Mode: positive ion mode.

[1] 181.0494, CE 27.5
faint, up to 5%: m/z 69.0344 [C4H5O+ (loss of C5H4O3)]; 95.0497 [C6H7O+ (loss of C3H2O3)]; 97.0290 [C5H5O2+ (loss of C4H4O2)]; 107.0497 [C7H7O+ (loss of C2H2O3)]; 111.0445 [C6H7O2+ (loss of C3H2O2)]; 153.0548 [C8H9O3+ (loss of CO)]
moderate, 5 to 30%: m/z 79.0549 [C6H7+ (loss of C3H2O4)]; 83.0134 [C4H3O2+ (loss of C5H6O2)]; 97.0653 [C6H9O+ (loss of C3O3)]; 98.9759; 116.9863; 125.0599 [C7H9O2+ (loss of C2O2)]; 134.9966
intense, over 30%: m/z 181.0497 [precursor]
Annotation?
Tentative composition C9H9O4+.

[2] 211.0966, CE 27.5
faint, up to 5%: m/z 79.0549; 81.0342; 81.0706; 105.0704 [C8H9+ (loss of C3H6O4)]; 109.0653; 119.0495 [C8H7O+ (loss of C3H8O3)]; 151.0755 [C9H11O2+ (loss of C2H4O2)]; 153.0547
moderate, 5 to 30%: m/z 91.0549 [C7H7+ (loss of C4H8O4)]; 122.0365; 147.0441 [C9H7O2+ (loss of C2H8O2)]; 179.0705 [C10H11O3+ (loss of CH4O)]; 211.0964 [precursor]
intense, over 30%: m/z 137.0598 [C8H9O2+ (loss of C3H6O2)]
Annotation?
C11H15O4+; most likely C11H14O4 as [M+H]+. No structure assigned. Likely class: Phenols.
Structure candidates for C11H14O4 [M+H]+, most likely first: COC(=O)CCc1ccc(O)c(OC)c1 49% | none of these 51%

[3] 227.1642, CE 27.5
moderate, 5 to 30%: m/z 71.0499 [C4H7O+ (loss of C9H16O2)]; 93.0705 [C7H9+ (loss of C6H14O3)]; 99.0446 [C5H7O2+ (loss of C8H16O)]; 99.0810 [C6H11O+ (loss of C7H12O2)]; 100.1127; 109.0652 [C7H9O+ (loss of C6H14O2)]; 133.1013 [C10H13+ (loss of C3H10O3)]; 149.0600; 153.0911 [C9H13O2+ (loss of C4H10O)]; 171.1021 [C9H15O3+ (loss of C4H8)]; 177.0548
intense, over 30%: m/z 95.0497 [C6H7O+ (loss of C7H16O2)]; 167.0705; 227.1635 [precursor]
Annotation?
C13H23O3+; most likely C13H22O3 as [M+H]+. No structure assigned.

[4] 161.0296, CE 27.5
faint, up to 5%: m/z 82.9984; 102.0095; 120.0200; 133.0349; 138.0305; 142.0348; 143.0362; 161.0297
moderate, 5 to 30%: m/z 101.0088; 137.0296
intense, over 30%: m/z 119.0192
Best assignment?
Probably not a sample metabolite as such: magnesium adduct ion, MgC4H9O5+.

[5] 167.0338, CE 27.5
faint, up to 5%: m/z 53.0394 [C4H5+ (loss of C4H2O4)]; 55.0187 [C3H3O+ (loss of C5H4O3)]; 55.0551; 69.0342 [C4H5O+ (loss of C4H2O3)]; 83.0134 [C4H3O2+ (loss of C4H4O2)]; 91.0547; 93.0705; 111.0443 [C6H7O2+ (loss of C2O2)]; 121.0650; 139.0391 [C7H7O3+ (loss of CO)]; 149.0597
moderate, 5 to 30%: m/z 83.0498 [C5H7O+ (loss of C3O3)]; 139.0753
intense, over 30%: m/z 167.0341 [precursor]
Identity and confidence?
Tentative composition C8H7O4+. The call may need more than this one scan.
Structure candidates for C8H6O4 [M+H]+, most likely first: 4,5-dihydroxyphthalaldehyde, O=Cc1cc(O)c(O)cc1C=O 29% | none of these 71%

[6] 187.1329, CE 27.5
moderate, 5 to 30%: m/z 55.0551 [C4H7+ (loss of C6H12O3)]; 67.0551 [C5H7+ (loss of C5H12O3)]; 69.0707 [C5H9+ (loss of C5H10O3)]; 71.0500 [C4H7O+ (loss of C6H12O2)]; 79.0549 [C6H7+ (loss of C4H12O3)]; 107.0859 [C8H11+ (loss of C2H8O3)]; 109.1016 [C8H13+ (loss of C2H6O3)]; 111.1171 [C8H15+ (loss of C2H4O3)]; 123.1171 [C9H15+ (loss of CH2O2 + H2O)]; 127.0392; 151.1118 [C10H15O+ (loss of 2 H2O)]; 155.0340; 159.1169
intense, over 30%: m/z 81.0706 [C6H9+ (loss of C4H10O3)]
Annotation?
C10H19O3+; most likely C10H18O3 as [M+H]+. No structure assigned.

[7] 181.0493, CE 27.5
faint, up to 5%: m/z 67.0551 [C5H7+ (loss of C4H2O4)]; 69.0343 [C4H5O+ (loss of C5H4O3)]; 83.0134 [C4H3O2+ (loss of C5H6O2)]; 95.0497 [C6H7O+ (loss of C3H2O3)]; 97.0654 [C6H9O+ (loss of C3O3)]; 107.0496 [C7H7O+ (loss of C2H2O3)]; 125.0599 [C7H9O2+ (loss of C2O2)]; 153.0547 [C8H9O3+ (loss of CO)]
moderate, 5 to 30%: m/z 79.0550 [C6H7+ (loss of C3H2O4)]; 97.0289 [C5H5O2+ (loss of C4H4O2)]; 98.9759; 116.9863; 134.9967
intense, over 30%: m/z 181.0496 [precursor]
Best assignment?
Tentative composition C9H9O4+.

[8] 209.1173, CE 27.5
intense, over 30%: m/z 79.0550 [C6H7+ (loss of C6H10O3)]; 91.0549 [C7H7+ (loss of C5H10O3)]; 93.0705 [C7H9+ (loss of C5H8O3)]; 105.0703 [C8H9+ (loss of C4H8O3)]; 107.0860 [C8H11+ (loss of C4H6O3)]; 121.0652 [C8H9O+ (loss of C4H8O2)]; 121.1015 [C9H13+ (loss of C3H4O3)]; 131.0857 [C10H11+ (loss of C2H6O3)]; 145.1013 [C11H13+ (loss of CH2O2 + H2O)]; 149.0600 [C9H9O2+ (loss of C3H8O)]; 149.0963 [C10H13O+ (loss of C2H4O2)]; 153.0184; 191.1068 [C12H15O2+ (loss of H2O)]; 209.1174 [precursor]
What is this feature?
The ion is C12H17O3+.

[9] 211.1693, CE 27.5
moderate, 5 to 30%: m/z 55.0552 [C4H7+ (loss of C9H16O2)]; 69.0707 [C5H9+ (loss of C8H14O2)]; 107.0860 [C8H11+ (loss of C5H12O2)]; 109.0654 [C7H9O+ (loss of C6H14O)]; 119.0859; 133.1014 [C10H13+ (loss of C3H10O2)]; 137.0963 [C9H13O+ (loss of C4H10O)]; 175.1483 [C13H19+ (loss of 2 H2O)]; 193.1590 [C13H21O+ (loss of H2O)]
intense, over 30%: m/z 67.0551 [C5H7+ (loss of C8H16O2)]; 81.0706 [C6H9+ (loss of C7H14O2)]; 95.0862 [C7H11+ (loss of C6H12O2)]; 109.1017 [C8H13+ (loss of C5H10O2)]; 135.1171 [C10H15+ (loss of C3H8O2)]
Identity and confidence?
C13H23O2+; most likely C13H22O2 as [M+H]+. No structure assigned.

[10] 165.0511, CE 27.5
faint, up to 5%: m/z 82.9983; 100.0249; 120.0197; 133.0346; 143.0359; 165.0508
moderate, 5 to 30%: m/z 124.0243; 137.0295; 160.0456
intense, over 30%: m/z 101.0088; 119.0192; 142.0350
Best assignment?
Probably not a sample metabolite as such: magnesium adduct ion, MgC6H9N2O2+.

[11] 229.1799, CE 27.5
moderate, 5 to 30%: m/z 81.0705 [C6H9+ (loss of C7H16O3)]
intense, over 30%: m/z 55.0551 [C4H7+ (loss of C9H18O3)]; 67.0551 [C5H7+ (loss of C8H18O3)]; 83.0498 [C5H7O+ (loss of C8H18O2)]; 83.0863 [C6H11+ (loss of C7H14O3)]; 85.0655 [C5H9O+ (loss of C8H16O2)]; 107.0860 [C8H11+ (loss of C5H14O3)]; 109.1016 [C8H13+ (loss of C5H12O3)]; 123.1171 [C9H15+ (loss of C4H10O3)]; 127.1120 [C8H15O+ (loss of C5H10O2)]; 135.1170 [C10H15+ (loss of C3H10O3)]; 167.1432 [C11H19O+ (loss of C2H6O2)]; 169.1226 [C10H17O2+ (loss of C3H8O)]; 211.1694 [C13H23O2+ (loss of H2O)]
What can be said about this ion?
C13H25O3+; most likely C13H24O3 as [M+H]+. No structure assigned.

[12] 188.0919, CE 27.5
moderate, 5 to 30%: m/z 55.0551 [C4H7+ (loss of C4H7NO4)]; 60.0453 [C2H6NO+ (loss of C6H8O3)]; 67.0551 [C5H7+ (loss of C3H7NO4)]; 82.0658 [C5H8N+ (loss of C3H6O4)]; 84.0450 [C4H6NO+ (loss of C4H8O3)]; 128.0343 [C5H6NO3+ (loss of C3H8O)]; 156.0292
intense, over 30%: m/z 56.0504 [C3H6N+ (loss of C5H8O4)]; 83.0498 [C5H7O+ (loss of C3H7NO3)]; 100.0762 [C5H10NO+ (loss of C3H4O3)]; 101.0602 [C5H9O2+ (loss of C3H5NO2)]; 142.0864 [C7H12NO2+ (loss of CH2O2)]; 146.0813 [C6H12NO3+ (loss of C2H2O)]; 188.0918 [precursor]
What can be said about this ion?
C8H14NO4+; most likely C8H13NO4 as [M+H]+. No structure assigned.
Structure candidates for C8H13NO4 [M+H]+, most likely first: 5-(acetamidomethyl)oxolane-2-carboxylic acid, CC(=O)NCC1CCC(C(=O)O)O1 8% | 6-acetamido-2-oxohexanoic acid, CC(=O)NCCCCC(=O)C(=O)O 4% | none of these 88%

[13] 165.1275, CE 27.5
moderate, 5 to 30%: m/z 67.0551 [C5H7+ (loss of C6H10O)]; 69.0343 [C4H5O+ (loss of C7H12)]; 81.0342 [C5H5O+ (loss of C6H12)]; 81.0706 [C6H9+ (loss of C5H8O)]; 91.0548 [C7H7+ (loss of C4H10O)]; 95.0497 [C6H7O+ (loss of C5H10)]; 95.0861 [C7H11+ (loss of C4H6O)]; 105.0703 [C8H9+ (loss of C3H8O)]; 109.0652 [C7H9O+ (loss of C4H8)]; 119.0858 [C9H11+ (loss of C2H6O)]; 123.0807 [C8H11O+ (loss of C3H6)]; 123.1171 [C9H15+ (loss of C2H2O)]; 147.0441
intense, over 30%: m/z 165.1276 [precursor]
Identity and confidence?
C11H17O+; most likely C11H16O as [M+H]+. No structure assigned.

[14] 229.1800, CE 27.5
intense, over 30%: m/z 55.0551 [C4H7+ (loss of C9H18O3)]; 67.0551 [C5H7+ (loss of C8H18O3)]; 81.0342 [C5H5O+ (loss of C8H20O2)]; 81.0706 [C6H9+ (loss of C7H16O3)]; 83.0499 [C5H7O+ (loss of C8H18O2)]; 83.0862 [C6H11+ (loss of C7H14O3)]; 107.0860 [C8H11+ (loss of C5H14O3)]; 109.1016 [C8H13+ (loss of C5H12O3)]; 123.1171 [C9H15+ (loss of C4H10O3)]; 127.1119 [C8H15O+ (loss of C5H10O2)]; 135.1170 [C10H15+ (loss of C3H10O3)]; 167.1433 [C11H19O+ (loss of C2H6O2)]; 169.1224 [C10H17O2+ (loss of C3H8O)]; 211.1694 [C13H23O2+ (loss of H2O)]
Best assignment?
C13H25O3+; most likely C13H24O3 as [M+H]+. No structure assigned.

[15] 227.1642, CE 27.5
moderate, 5 to 30%: m/z 71.0500 [C4H7O+ (loss of C9H16O2)]; 93.0705 [C7H9+ (loss of C6H14O3)]; 97.0653 [C6H9O+ (loss of C7H14O2)]; 100.1126; 107.0860 [C8H11+ (loss of C5H12O3)]; 115.0756 [C6H11O2+ (loss of C7H12O)]; 133.1013 [C10H13+ (loss of C3H10O3)]; 140.0469; 153.0913 [C9H13O2+ (loss of C4H10O)]; 177.0546; 181.0497; 227.1625 [precursor]
intense, over 30%: m/z 95.0497 [C6H7O+ (loss of C7H16O2)]; 167.0705
What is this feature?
C13H23O3+; most likely C13H22O3 as [M+H]+. No structure assigned.

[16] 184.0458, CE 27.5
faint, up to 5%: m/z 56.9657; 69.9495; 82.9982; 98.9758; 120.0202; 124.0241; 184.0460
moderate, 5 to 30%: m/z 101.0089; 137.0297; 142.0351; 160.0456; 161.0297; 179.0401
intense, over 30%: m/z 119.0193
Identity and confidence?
Probably not a sample metabolite as such: magnesium adduct ion, MgC6H10NO4+.

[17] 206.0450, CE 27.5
faint, up to 5%: m/z 56.9657; 105.0341; 128.0709; 144.1022; 150.0273; 150.0550; 160.0387; 170.0602; 188.0714; 188.0920; 201.0072
moderate, 5 to 30%: m/z 132.0446 [C8H6NO+ (loss of C2H2O3)]
intense, over 30%: m/z 178.0500 [C9H8NO3+ (loss of CO)]; 206.0450 [precursor]
Annotation?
Likely xanthurenic acid, O=C(O)c1cc(O)c2cccc(O)c2n1 (C10H7NO4, [M+H]+).
Structure candidates for C10H7NO4 [M+H]+, most likely first: xanthurenic acid, O=C(O)c1cc(O)c2cccc(O)c2n1 72% | 6-hydroxykynurenic acid, O=C(O)c1cc(=O)c2cc(O)ccc2[nH]1 4% | none of these 24%

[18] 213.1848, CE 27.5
moderate, 5 to 30%: m/z 55.0552 [C4H7+ (loss of C9H18O2)]; 69.0708 [C5H9+ (loss of C8H16O2)]; 81.0706 [C6H9+ (loss of C7H16O2)]; 93.0704 [C7H9+ (loss of C6H16O2)]; 99.0809 [C6H11O+ (loss of C7H14O)]; 107.0496; 109.1017 [C8H13+ (loss of C5H12O2)]; 111.0809 [C7H11O+ (loss of C6H14O)]; 135.1169 [C10H15+ (loss of C3H10O2)]
intense, over 30%: m/z 95.0861 [C7H11+ (loss of C6H14O2)]; 107.0860 [C8H11+ (loss of C5H14O2)]; 121.1015; 167.0705; 177.1640 [C13H21+ (loss of 2 H2O)]
Annotation?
C13H25O2+; most likely C13H24O2 as [M+H]+. No structure assigned.

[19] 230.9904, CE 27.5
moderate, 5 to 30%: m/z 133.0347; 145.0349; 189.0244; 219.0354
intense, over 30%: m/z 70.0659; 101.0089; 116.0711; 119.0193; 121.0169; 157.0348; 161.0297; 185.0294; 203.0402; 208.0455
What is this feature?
No confident formula. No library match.

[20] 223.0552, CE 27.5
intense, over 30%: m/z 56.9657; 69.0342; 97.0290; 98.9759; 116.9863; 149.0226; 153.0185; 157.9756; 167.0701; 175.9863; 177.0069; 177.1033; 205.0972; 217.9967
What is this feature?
By mass alone: 97.0290 C5H5O2+. No confident formula. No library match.

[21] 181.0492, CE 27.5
faint, up to 5%: m/z 57.0707; 83.0134 [C4H3O2+ (loss of C5H6O2)]; 93.0705 [C7H9+ (loss of C2O4)]; 95.0497 [C6H7O+ (loss of C3H2O3)]; 97.0290 [C5H5O2+ (loss of C4H4O2)]; 107.0498 [C7H7O+ (loss of C2H2O3)]; 121.1017
moderate, 5 to 30%: m/z 79.0550 [C6H7+ (loss of C3H2O4)]; 83.0499 [C5H7O+ (loss of C4H2O3)]; 97.0654 [C6H9O+ (loss of C3O3)]; 99.0558; 125.0599 [C7H9O2+ (loss of C2O2)]; 163.1118
intense, over 30%: m/z 181.0496 [precursor]
Identity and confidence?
The ion is C9H9O4+.

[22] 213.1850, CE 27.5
moderate, 5 to 30%: m/z 55.0551 [C4H7+ (loss of C9H18O2)]; 69.0707 [C5H9+ (loss of C8H16O2)]; 81.0706 [C6H9+ (loss of C7H16O2)]; 83.0864 [C6H11+ (loss of C7H14O2)]; 93.0705 [C7H9+ (loss of C6H16O2)]; 111.0809 [C7H11O+ (loss of C6H14O)]; 135.1171 [C10H15+ (loss of C3H10O2)]; 195.1744 [C13H23O+ (loss of H2O)]; 213.1850 [precursor]
intense, over 30%: m/z 95.0861 [C7H11+ (loss of C6H14O2)]; 99.0810 [C6H11O+ (loss of C7H14O)]; 107.0861 [C8H11+ (loss of C5H14O2)]; 121.1015; 177.1640 [C13H21+ (loss of 2 H2O)]
Annotation?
C13H25O2+; most likely C13H24O2 as [M+H]+. No structure assigned.

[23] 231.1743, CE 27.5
moderate, 5 to 30%: m/z 67.0551 [C5H7+ (loss of C11H16O)]; 79.0550 [C6H7+ (loss of C10H16O)]; 81.0706 [C6H9+ (loss of C10H14O)]; 93.0704 [C7H9+ (loss of C9H14O)]; 131.0857 [C10H11+ (loss of C6H12O)]; 157.1010 [C12H13+ (loss of C4H10O)]; 171.1170 [C13H15+ (loss of C3H8O)]
intense, over 30%: m/z 91.0549 [C7H7+ (loss of C9H16O)]; 105.0704 [C8H9+ (loss of C8H14O)]; 119.0858 [C9H11+ (loss of C7H12O)]; 133.1013 [C10H13+ (loss of C6H10O)]; 147.1169 [C11H15+ (loss of C5H8O)]; 213.1639 [C16H21+ (loss of H2O)]; 231.1746 [precursor]
Identity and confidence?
Tentatively the lipid FA 16:4 (C16H24O2, [M+H-H2O]+).

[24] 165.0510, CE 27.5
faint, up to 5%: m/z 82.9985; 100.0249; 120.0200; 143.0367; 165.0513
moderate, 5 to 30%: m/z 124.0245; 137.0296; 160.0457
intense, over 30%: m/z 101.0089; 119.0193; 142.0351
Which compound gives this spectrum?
Probably not a sample metabolite as such: magnesium adduct ion, MgC6H9N2O2+.

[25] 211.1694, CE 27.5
intense, over 30%: m/z 67.0551 [C5H7+ (loss of C8H16O2)]; 69.0707 [C5H9+ (loss of C8H14O2)]; 71.0500 [C4H7O+ (loss of C9H16O)]; 81.0706 [C6H9+ (loss of C7H14O2)]; 93.0705 [C7H9+ (loss of C6H14O2)]; 95.0861 [C7H11+ (loss of C6H12O2)]; 107.0860 [C8H11+ (loss of C5H12O2)]; 109.1016 [C8H13+ (loss of C5H10O2)]; 119.0858; 123.1171 [C9H15+ (loss of C4H8O2)]; 133.1014 [C10H13+ (loss of C3H10O2)]; 135.1170 [C10H15+ (loss of C3H8O2)]; 175.1484 [C13H19+ (loss of 2 H2O)]; 211.1693 [precursor]
Identity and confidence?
C13H23O2+; most likely C13H22O2 as [M+H]+. No structure assigned.

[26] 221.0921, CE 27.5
faint, up to 5%: m/z 91.0541 [C7H7+ (loss of C4H6N2O3)]; 105.0704 [C8H9+ (loss of C3H4N2O3)]; 119.0860 [C9H11+ (loss of C2H2N2O3)]; 193.1588; 204.0657 [C11H10NO3+ (loss of NH3)]
moderate, 5 to 30%: m/z 111.0810 [C7H11O+ (loss of C4H2N2O2)]; 121.0651 [C8H9O+ (loss of C3H4N2O2)]; 157.0763 [C10H9N2+ (loss of CH2O2 + H2O)]; 161.0598 [C10H9O2+ (loss of CH4N2O)]; 221.0936 [precursor]
intense, over 30%: m/z 130.0654 [C9H8N+ (loss of C2H5NO3)]; 132.0446 [C8H6NO+ (loss of C3H7NO2)]; 158.0603 [C10H8NO+ (loss of CH5NO2)]; 175.0869 [C10H11N2O+ (loss of CH2O2)]
What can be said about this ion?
Tentatively Oxindolylalanine, NC(CC1C(=O)Nc2ccccc21)C(=O)O (C11H12N2O3, [M+H]+).
Structure candidates for C11H12N2O3 [M+H]+, most likely first: Oxindolylalanine, NC(CC1C(=O)Nc2ccccc21)C(=O)O 61% | O=C(O)C1CC2c3ccccc3NOC2N1 4% | 2-(3-amino-2-oxo-3,4-dihydro-1H-quinolin-4-yl)acetic acid, NC1C(=O)Nc2ccccc2C1CC(=O)O 4% | O=C(O)C1CC2(O)c3ccccc3NC2N1 3% | none of these 28%

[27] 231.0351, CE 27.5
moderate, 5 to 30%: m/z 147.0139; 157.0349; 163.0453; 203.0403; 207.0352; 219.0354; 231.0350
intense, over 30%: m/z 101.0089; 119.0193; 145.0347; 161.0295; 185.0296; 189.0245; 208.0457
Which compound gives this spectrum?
Neutral losses: C2H2O to 189.0245, CH2O2 to 185.0296, C2H2O3 to 157.0349, C3H2O3 to 145.0347. No confident formula. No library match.

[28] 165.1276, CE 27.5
moderate, 5 to 30%: m/z 147.0807
intense, over 30%: m/z 67.0551 [C5H7+ (loss of C6H10O)]; 81.0706 [C6H9+ (loss of C5H8O)]; 91.0549 [C7H7+ (loss of C4H10O)]; 95.0498 [C6H7O+ (loss of C5H10)]; 95.0861 [C7H11+ (loss of C4H6O)]; 107.0860 [C8H11+ (loss of C3H6O)]; 109.0653 [C7H9O+ (loss of C4H8)]; 119.0495; 119.0859 [C9H11+ (loss of C2H6O)]; 123.0808 [C8H11O+ (loss of C3H6)]; 123.1171 [C9H15+ (loss of C2H2O)]; 147.0442; 165.1277 [precursor]
What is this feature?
The ion is C11H17O+.

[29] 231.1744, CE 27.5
moderate, 5 to 30%: m/z 67.0551 [C5H7+ (loss of C11H16O)]; 79.0550 [C6H7+ (loss of C10H16O)]; 81.0706 [C6H9+ (loss of C10H14O)]; 131.0858 [C10H11+ (loss of C6H12O)]; 145.1013 [C11H13+ (loss of C5H10O)]; 157.1015 [C12H13+ (loss of C4H10O)]; 171.1169 [C13H15+ (loss of C3H8O)]
intense, over 30%: m/z 91.0549 [C7H7+ (loss of C9H16O)]; 105.0704 [C8H9+ (loss of C8H14O)]; 119.0859 [C9H11+ (loss of C7H12O)]; 133.1014 [C10H13+ (loss of C6H10O)]; 147.1170 [C11H15+ (loss of C5H8O)]; 213.1638 [C16H21+ (loss of H2O)]; 231.1746 [precursor]
What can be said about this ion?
Tentatively the lipid FA 16:4 (C16H24O2, [M+H-H2O]+).

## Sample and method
Species named by the depositors: Syzygium hancei
Mass spectrometer: Q Exactive
Data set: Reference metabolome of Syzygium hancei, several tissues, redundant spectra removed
